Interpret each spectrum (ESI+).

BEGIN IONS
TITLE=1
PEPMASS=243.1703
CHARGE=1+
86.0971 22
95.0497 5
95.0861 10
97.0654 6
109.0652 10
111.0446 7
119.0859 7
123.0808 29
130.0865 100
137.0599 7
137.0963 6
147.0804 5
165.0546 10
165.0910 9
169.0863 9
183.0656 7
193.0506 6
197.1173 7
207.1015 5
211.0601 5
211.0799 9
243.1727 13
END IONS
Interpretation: Fragments with one fitting formula: 137.0963 C9H13O+, 130.0865 C6H12NO2+, 123.0808 C8H11O+, 119.0859 C9H11+, 111.0446 C6H7O2+, 109.0652 C7H9O+, 97.0654 C6H9O+, 95.0861 C7H11+, 95.0497 C6H7O+, 86.0971 C5H12N+. Possible markers: 86.0971 (leucine or isoleucine immonium). Ranked ion formulas (unconfirmed): C12H23N2O3+, score 0.48. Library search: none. RT 3.8 min.

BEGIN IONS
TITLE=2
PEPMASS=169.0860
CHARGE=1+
79.0549 7 C6H7+ (loss of C3H6O3)
81.0705 25 C6H9+ (loss of C3H4O3)
85.0654 5 C5H9O+ (loss of C4H4O2)
91.0548 2
95.0497 37 C6H7O+ (loss of C3H6O2)
95.0861 10 C7H11+ (loss of C2H2O3)
99.0446 3
105.0704 3
109.0288 17 C6H5O2+ (loss of C3H8O)
109.0652 69 C7H9O+ (loss of C2H4O2)
111.0444 29 C6H7O2+ (loss of C3H6O)
123.0445 2
123.0807 34 C8H11O+ (loss of CH2O2)
127.0391 3
127.0757 7 C7H11O2+ (loss of C2H2O)
133.0649 3
137.0601 2
141.0553 2
141.0910 4
151.0391 100
151.0754 18 C9H11O2+ (loss of H2O)
169.0865 15 precursor
END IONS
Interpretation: The ion is C9H13O3+. RT 3.8 min.

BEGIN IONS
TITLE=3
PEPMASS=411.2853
95.0497 7 C6H7O+
157.1015 6 C12H13+
181.1222 8 C11H17O2+
213.0919 7 C14H13O2+
227.1073 7
231.1015 8
241.0860 7
245.1169 7
255.1020 8
259.0963 7
273.1125 10
287.1282 8
301.1077 9
301.1438 6
315.1595 7
319.1187 7
333.1339 8
361.1262 6
375.2651 7 C22H35N2O3+ (loss of 2 H2O)
379.1353 6
393.2751 38 C22H37N2O4+ (loss of H2O)
411.2856 100 precursor
END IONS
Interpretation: Ion formula probably C22H39N2O5+. RT 6.7 min.

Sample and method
Source given for the study: environmental samples
Mass spectrometer: Q Exactive
Sample: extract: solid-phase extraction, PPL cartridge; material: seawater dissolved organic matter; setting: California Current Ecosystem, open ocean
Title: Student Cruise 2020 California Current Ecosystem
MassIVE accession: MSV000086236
